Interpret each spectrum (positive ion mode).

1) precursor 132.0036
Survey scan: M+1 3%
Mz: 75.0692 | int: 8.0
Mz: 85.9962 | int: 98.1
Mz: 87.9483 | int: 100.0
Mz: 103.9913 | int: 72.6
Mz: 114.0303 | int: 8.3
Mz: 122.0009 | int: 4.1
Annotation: Likely inorganic or metal-containing ion. A better scan would help confirm this. Estimated probability 0.78. Retention time: 3.9 min. Collision energy 35.

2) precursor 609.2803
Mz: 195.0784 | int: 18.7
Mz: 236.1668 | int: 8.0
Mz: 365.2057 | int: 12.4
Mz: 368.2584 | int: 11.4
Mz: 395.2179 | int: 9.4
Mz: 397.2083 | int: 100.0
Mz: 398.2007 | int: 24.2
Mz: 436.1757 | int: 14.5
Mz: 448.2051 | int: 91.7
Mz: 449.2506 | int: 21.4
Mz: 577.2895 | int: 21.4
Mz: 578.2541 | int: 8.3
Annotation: Tentatively Reserpine, COC(=O)C1C2CC3c4[nH]c5cc(OC)ccc5c4CCN3CC2CC(OC(=O)c2cc(OC)c(OC)c(OC)c2)C1OC (C33H40N2O9, [M+H]+). Estimated probability 0.56. Retention time: 3.9 min. Collision energy 35.
Peak formulas, by exact mass: 236.1668 = C14H22NO2+ | 365.2057 = C19H29N2O5+ | 368.2584 = C24H34NO2+ | 436.1757 = C25H26NO6+
Chance of each structure for C33H40N2O9 [M+H]+: Reserpine, COC(=O)C1C2CC3c4[nH]c5cc(OC)ccc5c4CCN3CC2CC(OC(=O)c2cc(OC)c(OC)c(OC)c2)C1OC 0.56 | something else 0.44

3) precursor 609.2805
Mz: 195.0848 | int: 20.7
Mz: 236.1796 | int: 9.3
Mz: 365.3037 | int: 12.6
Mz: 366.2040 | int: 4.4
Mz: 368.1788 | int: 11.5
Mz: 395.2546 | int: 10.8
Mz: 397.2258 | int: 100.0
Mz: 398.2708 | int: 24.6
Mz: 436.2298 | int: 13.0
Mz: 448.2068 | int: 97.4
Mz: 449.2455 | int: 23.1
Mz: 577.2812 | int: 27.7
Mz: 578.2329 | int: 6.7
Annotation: Tentatively Reserpine, COC(=O)C1C2CC3c4[nH]c5cc(OC)ccc5c4CCN3CC2CC(OC(=O)c2cc(OC)c(OC)c(OC)c2)C1OC (C33H40N2O9, [M+H]+). A better scan would help confirm this. Estimated probability 0.55. Retention time: 4.0 min. Collision energy 35.
Peak formulas, by exact mass: 195.0848 = C7H15O6+ | 398.2708 = C25H36NO3+ | 578.2329 = C32H36NO9+ (loss of CH5N)
Chance of each structure for C33H40N2O9 [M+H]+: Reserpine, COC(=O)C1C2CC3c4[nH]c5cc(OC)ccc5c4CCN3CC2CC(OC(=O)c2cc(OC)c(OC)c(OC)c2)C1OC 0.55 | Methoserpidine, COC(=O)C1C2CC3c4[nH]c5ccc(OC)cc5c4CCN3CC2CC(OC(=O)c2cc(OC)c(OC)c(OC)c2)C1OC 0.19 | something else 0.26

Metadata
Study organism: Cucurbita maxima
MS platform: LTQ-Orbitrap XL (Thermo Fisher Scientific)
This injection: organism: Cucurbita maxima; treatment: raw; tissue: fruit; isolate: KDRI2022_SE67_CM0001
Dataset: LC-MS analysis of boiled squash
